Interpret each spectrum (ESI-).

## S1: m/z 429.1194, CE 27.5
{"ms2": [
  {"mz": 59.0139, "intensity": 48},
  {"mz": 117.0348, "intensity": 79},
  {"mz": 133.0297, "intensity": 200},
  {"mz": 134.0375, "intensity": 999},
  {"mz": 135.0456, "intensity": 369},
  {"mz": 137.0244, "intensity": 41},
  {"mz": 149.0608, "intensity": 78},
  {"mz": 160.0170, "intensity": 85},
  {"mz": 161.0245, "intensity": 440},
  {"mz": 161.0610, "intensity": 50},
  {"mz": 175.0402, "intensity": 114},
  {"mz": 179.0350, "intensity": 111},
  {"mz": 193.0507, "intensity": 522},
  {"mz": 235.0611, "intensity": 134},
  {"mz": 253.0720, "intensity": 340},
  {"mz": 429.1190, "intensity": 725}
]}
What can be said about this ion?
[M-H]- of C22H22O9; a weak lead is COc1cc(C=CC(=O)OCC(CO)OC(=O)C=Cc2ccc(O)c(O)c2)ccc1O or something close to it. Confidence 0.52.
Peak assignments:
- 59.0139 = C2H3O2-
- 117.0348 = C8H5O-
- 133.0297 = C8H5O2-
- 134.0375 = C8H6O2-•
- 135.0456 = C8H7O2-
- 137.0244 = C7H5O3-
- 149.0608 = C9H9O2-
- 161.0245 = C9H5O3-
- 161.0610 = C10H9O2-
- 175.0402 = C10H7O3-
- 179.0350 = C9H7O4-
- 193.0507 = C10H9O4-
- 235.0611 = C12H11O5-
- 253.0720 = C12H13O6-
- 429.1190 = C22H21O9- precursor

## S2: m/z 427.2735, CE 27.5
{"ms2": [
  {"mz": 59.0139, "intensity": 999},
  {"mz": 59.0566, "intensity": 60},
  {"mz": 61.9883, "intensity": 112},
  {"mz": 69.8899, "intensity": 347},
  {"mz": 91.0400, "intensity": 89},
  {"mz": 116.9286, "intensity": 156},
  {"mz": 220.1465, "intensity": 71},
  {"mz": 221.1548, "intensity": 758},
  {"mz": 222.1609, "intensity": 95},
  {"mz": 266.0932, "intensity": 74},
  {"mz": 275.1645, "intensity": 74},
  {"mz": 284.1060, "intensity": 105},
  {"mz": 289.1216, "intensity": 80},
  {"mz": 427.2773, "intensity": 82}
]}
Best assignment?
Small ions: 91.0400 C3H7O3-, 59.0139 C2H3O2-.

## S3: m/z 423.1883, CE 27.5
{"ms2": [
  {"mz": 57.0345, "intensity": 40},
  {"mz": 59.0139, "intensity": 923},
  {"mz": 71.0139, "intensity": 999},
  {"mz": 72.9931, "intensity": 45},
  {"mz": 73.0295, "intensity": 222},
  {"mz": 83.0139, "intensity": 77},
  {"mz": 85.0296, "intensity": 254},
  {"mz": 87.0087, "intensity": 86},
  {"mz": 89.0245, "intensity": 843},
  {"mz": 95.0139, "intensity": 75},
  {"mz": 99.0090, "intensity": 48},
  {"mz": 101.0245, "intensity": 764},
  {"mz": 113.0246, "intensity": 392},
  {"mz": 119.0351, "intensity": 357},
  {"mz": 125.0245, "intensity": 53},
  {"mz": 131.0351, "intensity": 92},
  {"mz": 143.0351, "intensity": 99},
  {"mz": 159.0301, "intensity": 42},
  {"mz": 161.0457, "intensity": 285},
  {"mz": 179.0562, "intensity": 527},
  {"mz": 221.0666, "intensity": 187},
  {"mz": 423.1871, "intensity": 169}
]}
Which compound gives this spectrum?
Likely formula C18H32O11 ([M-H]-, ion C18H31O11-). Confidence 0.83.
Peak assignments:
- 57.0345 = C3H5O-
- 59.0139 = C2H3O2-
- 71.0139 = C3H3O2-
- 72.9931 = C2HO3-
- 73.0295 = C3H5O2-
- 83.0139 = C4H3O2-
- 85.0296 = C4H5O2-
- 87.0087 = C3H3O3-
- 89.0245 = C3H5O3-
- 95.0139 = C5H3O2-
- 99.0090 = C4H3O3-
- 101.0245 = C4H5O3-
- 113.0246 = C5H5O3-
- 119.0351 = C4H7O4-
- 125.0245 = C6H5O3-
- 131.0351 = C5H7O4-
- 143.0351 = C6H7O4-
- 159.0301 = C6H7O5-
- 161.0457 = C6H9O5-
- 179.0562 = C6H11O6-
- 221.0666 = C8H13O7-
- 423.1871 = C18H31O11- precursor

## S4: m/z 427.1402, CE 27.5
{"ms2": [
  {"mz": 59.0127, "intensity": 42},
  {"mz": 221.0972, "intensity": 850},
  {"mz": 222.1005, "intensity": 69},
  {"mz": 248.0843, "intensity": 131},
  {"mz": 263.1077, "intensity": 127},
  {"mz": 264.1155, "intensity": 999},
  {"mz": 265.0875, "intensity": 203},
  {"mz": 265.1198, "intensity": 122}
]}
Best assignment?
Likely formula C23H24O8 ([M-H]-, ion C23H23O8-). Confidence 0.79.
Peak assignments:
- 221.0972 = C16H13O-
- 248.0843 = C17H12O2-•
- 263.1077 = C18H15O2-
- 264.1155 = C18H16O2-•
- 265.0875 = C17H13O3-

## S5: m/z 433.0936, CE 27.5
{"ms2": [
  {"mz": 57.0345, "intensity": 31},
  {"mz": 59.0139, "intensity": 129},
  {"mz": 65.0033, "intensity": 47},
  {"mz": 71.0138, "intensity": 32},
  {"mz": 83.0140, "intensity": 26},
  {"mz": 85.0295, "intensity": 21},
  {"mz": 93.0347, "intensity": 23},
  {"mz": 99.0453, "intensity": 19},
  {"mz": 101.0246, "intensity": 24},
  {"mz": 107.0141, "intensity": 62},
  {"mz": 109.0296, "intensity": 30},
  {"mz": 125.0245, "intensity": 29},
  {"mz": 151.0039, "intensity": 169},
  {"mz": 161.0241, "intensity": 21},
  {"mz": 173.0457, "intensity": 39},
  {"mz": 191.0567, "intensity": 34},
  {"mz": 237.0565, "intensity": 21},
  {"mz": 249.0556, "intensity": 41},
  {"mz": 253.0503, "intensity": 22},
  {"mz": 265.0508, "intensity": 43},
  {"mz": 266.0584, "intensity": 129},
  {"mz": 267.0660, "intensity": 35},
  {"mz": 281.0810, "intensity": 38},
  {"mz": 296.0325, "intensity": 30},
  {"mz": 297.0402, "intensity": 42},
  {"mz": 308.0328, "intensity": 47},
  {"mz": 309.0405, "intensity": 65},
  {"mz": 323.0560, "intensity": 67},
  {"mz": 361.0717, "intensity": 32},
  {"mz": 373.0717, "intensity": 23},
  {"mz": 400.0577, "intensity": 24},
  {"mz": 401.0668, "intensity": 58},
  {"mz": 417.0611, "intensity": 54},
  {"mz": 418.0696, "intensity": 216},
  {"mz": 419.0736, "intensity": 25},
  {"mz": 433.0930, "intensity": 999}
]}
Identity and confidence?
Tentative composition C24H17O8-. Confidence 0.83.
Peak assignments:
- 57.0345 = C3H5O-
- 59.0139 = C2H3O2-
- 65.0033 = C4HO-
- 71.0138 = C3H3O2-
- 83.0140 = C4H3O2-
- 85.0295 = C4H5O2-
- 93.0347 = C6H5O-
- 99.0453 = C5H7O2-
- 101.0246 = C4H5O3-
- 109.0296 = C6H5O2-
- 125.0245 = C6H5O3-
- 161.0241 = C9H5O3-
- 237.0565 = C15H9O3-
- 249.0556 = C16H9O3-
- 253.0503 = C15H9O4-
- 265.0508 = C16H9O4-
- 266.0584 = C16H10O4-•
- 267.0660 = C16H11O4-
- 297.0402 = C16H9O6-
- 309.0405 = C17H9O6-
- 323.0560 = C18H11O6-
- 361.0717 = C21H13O6-
- 373.0717 = C22H13O6-
- 401.0668 = C23H13O7-
- 418.0696 = C23H14O8-•
- 433.0930 = C24H17O8- precursor

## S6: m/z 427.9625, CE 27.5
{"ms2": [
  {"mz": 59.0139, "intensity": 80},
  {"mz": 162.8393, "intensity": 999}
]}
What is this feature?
Likely inorganic or metal-containing ion. Confidence 0.65.

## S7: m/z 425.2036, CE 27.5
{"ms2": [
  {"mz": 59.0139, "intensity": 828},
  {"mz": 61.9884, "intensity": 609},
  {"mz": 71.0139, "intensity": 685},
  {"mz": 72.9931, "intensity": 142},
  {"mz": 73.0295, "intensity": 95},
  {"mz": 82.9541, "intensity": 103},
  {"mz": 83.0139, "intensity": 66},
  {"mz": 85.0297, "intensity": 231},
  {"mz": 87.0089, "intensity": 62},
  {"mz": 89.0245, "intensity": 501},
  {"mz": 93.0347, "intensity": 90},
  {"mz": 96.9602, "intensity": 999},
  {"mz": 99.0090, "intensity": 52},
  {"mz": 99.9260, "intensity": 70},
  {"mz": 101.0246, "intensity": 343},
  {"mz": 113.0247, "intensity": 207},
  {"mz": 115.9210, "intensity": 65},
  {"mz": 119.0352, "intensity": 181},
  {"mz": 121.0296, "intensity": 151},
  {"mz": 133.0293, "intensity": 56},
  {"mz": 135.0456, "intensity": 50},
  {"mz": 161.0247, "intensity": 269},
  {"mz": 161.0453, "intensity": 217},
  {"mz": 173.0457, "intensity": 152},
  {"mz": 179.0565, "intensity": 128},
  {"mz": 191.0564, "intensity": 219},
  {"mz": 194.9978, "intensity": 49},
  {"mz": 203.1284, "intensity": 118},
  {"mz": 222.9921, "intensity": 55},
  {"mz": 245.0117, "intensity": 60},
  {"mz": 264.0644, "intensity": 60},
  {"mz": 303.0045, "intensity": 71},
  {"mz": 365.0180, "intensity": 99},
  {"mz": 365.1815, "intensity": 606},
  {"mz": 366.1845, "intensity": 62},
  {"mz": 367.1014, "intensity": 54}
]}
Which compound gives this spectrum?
Ion formula C18H33O11-; adduct and structure open. Confidence 1.00.
Peak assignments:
- 59.0139 = C2H3O2-
- 71.0139 = C3H3O2-
- 72.9931 = C2HO3-
- 73.0295 = C3H5O2-
- 83.0139 = C4H3O2-
- 85.0297 = C4H5O2-
- 87.0089 = C3H3O3-
- 89.0245 = C3H5O3-
- 93.0347 = C6H5O-
- 99.0090 = C4H3O3-
- 101.0246 = C4H5O3-
- 113.0247 = C5H5O3-
- 119.0352 = C4H7O4-
- 121.0296 = C7H5O2-
- 133.0293 = C8H5O2-
- 135.0456 = C8H7O2-
- 161.0247 = C9H5O3-
- 161.0453 = C6H9O5-
- 173.0457 = C7H9O5-
- 179.0565 = C6H11O6-
- 191.0564 = C7H11O6-
- 203.1284 = C10H19O4-
- 365.1815 = C16H29O9-

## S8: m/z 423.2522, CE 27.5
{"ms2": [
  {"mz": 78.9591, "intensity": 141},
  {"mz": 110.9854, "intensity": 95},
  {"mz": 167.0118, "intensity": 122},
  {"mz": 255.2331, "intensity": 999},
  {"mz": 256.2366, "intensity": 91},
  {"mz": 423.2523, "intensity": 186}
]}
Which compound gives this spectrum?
[M-H]- of C20H41O7P; a weak lead is CCCCCCCCCCCCCCCC(=O)OCC(O)COP(=O)(O)OC or something close to it. Confidence 0.56.
Possible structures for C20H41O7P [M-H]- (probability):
- CCCCCCCCCCCCCCCC(=O)OCC(O)COP(=O)(O)OC (56%)
- CCCCCCCCCCCCCCCC(=O)OC(CO)COP(=O)(O)OC (in silico) (4%)
- (2-methoxy-3-phosphonooxypropyl) hexadecanoate, CCCCCCCCCCCCCCCC(=O)OCC(COP(=O)(O)O)OC (4%)
- other (36%)
Peak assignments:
- 78.9591 = O3P-
- 110.9854 = CH4O4P-
- 167.0118 = C4H8O5P-
- 255.2331 = C16H31O2-
- 423.2523 = C20H40O7P- precursor

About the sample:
Study organism: Juncus setchuensis
Mass spectrometer: Q Exactive
Data set: Reference metabolome of Juncus setchuensis, several tissues, redundant spectra removed
